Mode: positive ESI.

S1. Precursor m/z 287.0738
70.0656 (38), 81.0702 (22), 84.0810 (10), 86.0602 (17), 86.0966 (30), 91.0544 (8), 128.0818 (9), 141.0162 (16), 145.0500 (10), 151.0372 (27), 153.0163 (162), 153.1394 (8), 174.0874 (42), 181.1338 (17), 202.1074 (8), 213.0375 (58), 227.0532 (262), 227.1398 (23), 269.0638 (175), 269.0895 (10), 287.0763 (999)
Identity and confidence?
Tentative formulas, best first: C8H11N6O6+ (score 0.54, explains 74%). Top candidate: [M+H]+ of C8H10N6O6. Under C8H11N6O6+: main product ions: 269.0638 C8H9N6O5+, 227.0532 C6H7N6O4+, 86.0602 C4H8NO+, 70.0656 C4H8N+. Precursor loses H2O to 269.0638, C2H4O2 to 227.0532. Observed at 7.9 min.

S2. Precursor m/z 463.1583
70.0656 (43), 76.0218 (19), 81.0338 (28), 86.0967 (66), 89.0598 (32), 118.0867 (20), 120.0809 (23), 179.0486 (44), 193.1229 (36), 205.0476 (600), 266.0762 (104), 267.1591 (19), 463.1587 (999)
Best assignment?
By mass alone: 89.0598 C4H9O2+, 86.0967 C5H12N+, 70.0656 C4H8N+. Observed at 8.0 min.

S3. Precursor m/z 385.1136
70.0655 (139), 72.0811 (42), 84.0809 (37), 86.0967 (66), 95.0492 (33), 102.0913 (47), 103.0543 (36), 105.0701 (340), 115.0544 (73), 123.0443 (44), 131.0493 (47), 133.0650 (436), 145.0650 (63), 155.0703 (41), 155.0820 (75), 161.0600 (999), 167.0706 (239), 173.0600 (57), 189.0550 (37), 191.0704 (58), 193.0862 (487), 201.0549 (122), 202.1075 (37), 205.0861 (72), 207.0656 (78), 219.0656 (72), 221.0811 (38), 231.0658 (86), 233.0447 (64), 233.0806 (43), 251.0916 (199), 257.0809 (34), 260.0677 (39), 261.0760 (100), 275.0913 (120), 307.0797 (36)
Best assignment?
By mass alone: 155.0820 C7H11N2O2+, 115.0544 C9H7+, 105.0701 C8H9+, 86.0967 C5H12N+, 70.0655 C4H8N+. Observed at 7.9 min.

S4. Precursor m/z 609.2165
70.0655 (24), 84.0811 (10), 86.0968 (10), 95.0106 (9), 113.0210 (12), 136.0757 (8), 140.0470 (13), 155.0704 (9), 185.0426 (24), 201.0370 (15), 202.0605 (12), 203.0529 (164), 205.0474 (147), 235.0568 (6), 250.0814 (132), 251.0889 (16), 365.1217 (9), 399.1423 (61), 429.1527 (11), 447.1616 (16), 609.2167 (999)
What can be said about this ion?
By mass alone: 155.0704 C8H11O3+, 86.0968 C5H12N+, 84.0811 C5H10N+, 70.0655 C4H8N+. Observed at 7.9 min.

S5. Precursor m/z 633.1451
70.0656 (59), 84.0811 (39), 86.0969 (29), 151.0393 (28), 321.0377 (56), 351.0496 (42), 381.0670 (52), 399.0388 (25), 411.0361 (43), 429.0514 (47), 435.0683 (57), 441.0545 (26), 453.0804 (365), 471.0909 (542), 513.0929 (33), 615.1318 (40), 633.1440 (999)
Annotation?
Precursor loses C6H10O5 to 471.0909, C6H12O6 to 453.0804. By mass alone: 86.0969 C5H12N+, 84.0811 C5H10N+, 70.0656 C4H8N+. Observed at 8.1 min.

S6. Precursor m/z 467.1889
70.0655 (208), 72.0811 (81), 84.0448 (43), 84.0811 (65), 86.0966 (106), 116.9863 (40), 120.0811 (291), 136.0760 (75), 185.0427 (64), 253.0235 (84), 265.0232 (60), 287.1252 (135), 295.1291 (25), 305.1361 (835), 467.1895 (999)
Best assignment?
Precursor loses C6H10O5 to 305.1361, C6H12O6 to 287.1252. By mass alone: 136.0760 C8H10NO+, 120.0811 C8H10N+, 86.0966 C5H12N+, 84.0811 C5H10N+, 84.0448 C4H6NO+, 72.0811 C4H10N+, 70.0655 C4H8N+. Commonly read as 120.0811 (phenylalanine immonium), 70.0655 (proline immonium), though other structures fit. Observed at 7.9 min.

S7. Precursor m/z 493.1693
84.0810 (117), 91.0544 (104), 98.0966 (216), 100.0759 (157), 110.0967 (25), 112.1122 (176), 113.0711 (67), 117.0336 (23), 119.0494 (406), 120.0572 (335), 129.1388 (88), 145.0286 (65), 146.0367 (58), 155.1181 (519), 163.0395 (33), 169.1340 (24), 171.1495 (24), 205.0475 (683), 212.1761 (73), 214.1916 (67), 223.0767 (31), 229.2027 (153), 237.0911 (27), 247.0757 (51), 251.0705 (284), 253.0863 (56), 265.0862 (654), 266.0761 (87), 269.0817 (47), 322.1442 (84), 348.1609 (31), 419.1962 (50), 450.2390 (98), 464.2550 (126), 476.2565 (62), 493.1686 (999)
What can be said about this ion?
By mass alone: 155.1181 C8H15N2O+, 129.1388 C7H17N2+, 113.0711 C5H9N2O+, 112.1122 C7H14N+, 100.0759 C5H10NO+, 98.0966 C6H12N+, 91.0544 C7H7+, 84.0810 C5H10N+. Commonly read as 91.0544 (benzyl or tropylium), 84.0810 (lysine or pipecolate immonium), though other structures fit. Observed at 8.0 min.

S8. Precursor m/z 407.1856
76.0219 (205, C2H6NS+), 79.0546 (47, C6H7+), 81.0338 (239, C5H5O+), 81.0702 (69, C6H9+), 83.0495 (54, C5H7O+), 83.0858 (137, C6H11+), 86.0968 (53, C5H12N+), 91.0545 (55, C7H7+), 93.0702 (34), 95.0494 (105, C6H7O+), 97.1013 (43, C7H13+), 105.0701 (46, C8H9+), 107.0856 (30), 111.0807 (60, C7H11O+), 116.0167 (93, C4H6NOS+), 119.0858 (47, C9H11+), 120.0809 (30), 125.0964 (34), 129.0707 (31), 131.0859 (45, C10H11+), 133.1015 (39), 144.0116 (62, C5H6NO2S+), 147.1171 (59, C11H15+), 149.0964 (32), 157.1017 (77, C12H13+), 162.0224 (258, C5H8NO3S+), 175.1122 (85, C12H15O+), 179.0489 (420), 193.1227 (383, C12H17O2+), 211.1334 (999, C12H19O3+ (C5H12N2O4S lost)), 389.1745 (79, C17H29N2O6S+ (H2O lost))
Identity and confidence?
Best ion formula, uncertain: C17H31N2O7S+. (p = 0.56). Observed at 8.1 min.

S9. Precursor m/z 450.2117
85.0286 (540, C4H5O2+), 91.0544 (999, C7H7+), 97.0286 (362, C5H5O2+), 105.0700 (41, C8H9+), 106.0415 (35), 109.0285 (40), 109.0648 (35), 115.0393 (37), 119.0494 (236, C8H7O+), 121.0651 (73, C8H9O+), 127.0391 (151, C6H7O3+), 131.0492 (42, C9H7O+), 133.0646 (50, C9H9O+), 137.0599 (35), 145.0498 (281, C6H9O4+), 147.0442 (73, C9H7O2+), 149.0601 (127, C9H9O2+), 151.0756 (178, C9H11O2+), 153.0913 (36), 161.0598 (140, C10H9O2+), 163.0603 (64, C6H11O5+), 167.0706 (187, C9H11O3+), 175.0758 (61, C11H11O2+), 177.0549 (114, C10H9O3+), 179.0706 (128, C10H11O3+), 180.0784 (68), 181.0865 (87, C10H13O3+), 187.0755 (96, C12H11O2+), 191.0706 (83, C11H11O3+), 192.0782 (73), 205.0862 (195, C12H13O3+), 209.0812 (332, C11H13O4+), 217.0862 (51, C13H13O3+), 235.0972 (55, C13H15O4+), 339.1237 (36), 447.3471 (35)
Annotation?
Best ion formula, uncertain: C23H32NO8+. (p = 0.63). Observed at 7.9 min.

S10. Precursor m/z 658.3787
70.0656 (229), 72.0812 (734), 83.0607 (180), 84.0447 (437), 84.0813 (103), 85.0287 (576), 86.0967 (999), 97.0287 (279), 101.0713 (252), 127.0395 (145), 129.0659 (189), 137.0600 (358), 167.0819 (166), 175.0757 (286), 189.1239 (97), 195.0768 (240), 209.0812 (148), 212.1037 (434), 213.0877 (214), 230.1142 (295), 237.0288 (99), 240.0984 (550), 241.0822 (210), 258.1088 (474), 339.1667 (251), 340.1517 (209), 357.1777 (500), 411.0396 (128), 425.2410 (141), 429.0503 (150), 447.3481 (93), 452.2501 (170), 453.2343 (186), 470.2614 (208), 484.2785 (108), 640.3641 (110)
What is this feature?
By mass alone: 167.0819 C8H11N2O2+, 129.0659 C5H9N2O2+, 127.0395 C6H7O3+, 101.0713 C4H9N2O+, 97.0287 C5H5O2+, 86.0967 C5H12N+, 85.0287 C4H5O2+, 84.0813 C5H10N+, 84.0447 C4H6NO+, 83.0607 C4H7N2+, 72.0812 C4H10N+, 70.0656 C4H8N+. Commonly read as 86.0967 (leucine or isoleucine immonium), 84.0447 (glutamate or glutamine fragment), 70.0656 (proline immonium), though other structures fit. Observed at 8.1 min.

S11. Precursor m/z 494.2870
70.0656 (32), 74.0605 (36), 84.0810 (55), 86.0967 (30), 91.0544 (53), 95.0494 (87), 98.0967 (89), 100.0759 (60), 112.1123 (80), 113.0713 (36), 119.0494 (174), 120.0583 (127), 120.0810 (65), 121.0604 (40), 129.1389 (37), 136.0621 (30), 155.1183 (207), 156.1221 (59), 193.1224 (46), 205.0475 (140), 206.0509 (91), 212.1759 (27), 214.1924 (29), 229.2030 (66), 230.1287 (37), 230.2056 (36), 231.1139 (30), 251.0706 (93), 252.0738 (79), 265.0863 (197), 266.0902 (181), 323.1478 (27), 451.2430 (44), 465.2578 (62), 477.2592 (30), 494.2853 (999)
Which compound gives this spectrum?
Precursor loses NH3 to 477.2592. By mass alone: 155.1183 C8H15N2O+, 136.0621 C5H6N5+, 129.1389 C7H17N2+, 120.0810 C8H10N+, 113.0713 C5H9N2O+, 112.1123 C7H14N+, 100.0759 C5H10NO+, 98.0967 C6H12N+, 95.0494 C6H7O+, 91.0544 C7H7+, 86.0967 C5H12N+, 84.0810 C5H10N+, 74.0605 C3H8NO+, 70.0656 C4H8N+. Commonly read as 120.0810 (phenylalanine immonium), 91.0544 (benzyl or tropylium), 84.0810 (lysine or pipecolate immonium), though other structures fit. Observed at 8.0 min.

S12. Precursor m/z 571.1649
70.0655 (83), 84.0808 (33), 185.0424 (32), 247.0575 (152, C11H12NaO5+), 409.1114 (999, C17H22NaO10+ (C6H10O5 lost)), 502.2077 (37), 571.1647 (361, C23H32NaO15+ precursor)
Which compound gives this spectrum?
Likely Sibiricose A6, COc1cc(C=CC(=O)OC2C(O)C(CO)OC2(CO)OC2OC(CO)C(O)C(O)C2O)cc(OC)c1O or a close isomer (C23H32O15, [M+Na]+). (p = 0.76). Observed at 7.8 min.

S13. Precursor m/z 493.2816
84.0810 (60, C5H10N+), 91.0544 (72, C7H7+), 98.0965 (128, C6H12N+), 100.0758 (93, C5H10NO+), 107.0492 (12), 110.0964 (20, C7H12N+), 112.1122 (102, C7H14N+), 113.0710 (44, C5H9N2O+), 117.0337 (17, C8H5O+), 119.0493 (261, C8H7O+), 120.0571 (210, C8H8O+•), 129.1387 (41, C7H17N2+), 145.0286 (43, C9H5O2+), 146.0363 (40, C9H6O2+•), 155.1181 (281, C8H15N2O+), 163.0393 (25, C9H7O3+), 169.1335 (15, C9H17N2O+), 171.1497 (14), 212.1761 (36, C11H22N3O+), 214.1918 (39, C11H24N3O+), 219.0803 (17, C16H11O+), 223.0752 (15), 229.2025 (87, C11H25N4O+), 237.0910 (17, C16H13O2+), 247.0758 (21, C17H11O2+), 251.0704 (185, C16H11O3+), 253.0861 (40, C16H13O3+), 265.0860 (375, C17H13O3+), 269.0807 (27, C16H13O4+), 322.1437 (43, C20H20NO3+ (C8H17N3O lost)), 348.1608 (19, C22H22NO3+ (C6H15N3O lost)), 419.1966 (25, C25H27N2O4+ (C3H10N2 lost)), 450.2395 (45, C26H32N3O4+ (C2H5N lost)), 464.2552 (69, C27H34N3O4+ (CH3N lost)), 476.2543 (32, C28H34N3O4+ (NH3 lost)), 493.2815 (999, C28H37N4O4+ precursor)
Which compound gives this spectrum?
Ion C28H37N4O4+, likely [M+H]+ of C28H36N4O4; structure open. (p = 0.77). Observed at 7.9 min.
Structure candidates for C28H36N4O4 [M+H]+, most likely first: O=C1C2c3cc(ccc3OC2c2ccc(O)cc2)C2CC(O)=NCCCN1CCCCNCCCN2: 24% | O=C1CC2NCCCNCCCCN(CCCN1)C(=O)C=Cc1ccc(O)c(c1)Oc1ccc2cc1: 20% | O=C1CC2NCCCNCCCCN(CCCN1)C(=O)C1c3c(cccc32)OC1c1ccc(O)cc1: 6% | O=C1CC2NCCCCNCCCN(CCCN1)C(=O)C1c3cc2ccc3OC1c1ccc(O)cc1: 3% | not listed: 47%

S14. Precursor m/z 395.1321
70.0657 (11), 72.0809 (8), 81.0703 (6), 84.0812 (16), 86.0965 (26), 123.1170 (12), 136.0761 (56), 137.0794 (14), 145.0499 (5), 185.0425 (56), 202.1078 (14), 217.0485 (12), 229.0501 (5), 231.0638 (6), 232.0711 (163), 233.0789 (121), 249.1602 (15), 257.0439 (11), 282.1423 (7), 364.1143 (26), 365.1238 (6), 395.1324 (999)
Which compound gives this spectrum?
Precursor loses C6H10O5 to 233.0789. By mass alone: 136.0761 C8H10NO+, 123.1170 C9H15+, 86.0965 C5H12N+, 84.0812 C5H10N+, 70.0657 C4H8N+. Commonly read as 136.0761 (tyrosine immonium), 86.0965 (leucine or isoleucine immonium), though other structures fit. Observed at 8.0 min.

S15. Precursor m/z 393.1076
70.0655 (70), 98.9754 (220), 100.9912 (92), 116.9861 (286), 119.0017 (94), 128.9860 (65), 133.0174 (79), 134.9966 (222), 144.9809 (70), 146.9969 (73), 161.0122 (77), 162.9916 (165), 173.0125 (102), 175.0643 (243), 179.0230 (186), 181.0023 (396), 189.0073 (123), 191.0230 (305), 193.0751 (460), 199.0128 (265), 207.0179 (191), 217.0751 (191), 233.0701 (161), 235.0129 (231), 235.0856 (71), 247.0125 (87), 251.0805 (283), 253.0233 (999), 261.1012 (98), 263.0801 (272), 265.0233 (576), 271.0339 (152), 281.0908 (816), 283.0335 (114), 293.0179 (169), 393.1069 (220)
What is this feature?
Reads as calcium adduct ion (CaC14H25O10+). (p = 0.74). Observed at 7.8 min.

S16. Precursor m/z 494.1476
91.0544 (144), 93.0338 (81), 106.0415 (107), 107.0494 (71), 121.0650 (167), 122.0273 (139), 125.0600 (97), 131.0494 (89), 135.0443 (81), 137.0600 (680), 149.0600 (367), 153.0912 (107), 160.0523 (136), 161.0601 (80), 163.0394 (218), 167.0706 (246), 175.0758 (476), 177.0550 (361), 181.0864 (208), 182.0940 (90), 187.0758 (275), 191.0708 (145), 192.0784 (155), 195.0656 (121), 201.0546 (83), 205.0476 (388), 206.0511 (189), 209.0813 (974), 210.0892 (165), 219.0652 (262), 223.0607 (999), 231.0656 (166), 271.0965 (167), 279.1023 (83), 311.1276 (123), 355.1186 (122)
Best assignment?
Reads as calcium adduct ion (CaC17H32N3O9S+). (p = 0.53). Observed at 8.1 min.

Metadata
Source given for the study: Solanum lycopersicum
MS platform: Q Exactive
Sample metadata: extract: methanol-water (1:1); method: Scherzo column, positive ESI, Q Exactive; material: soil
Title: Tomato Endophyte Positive Mode
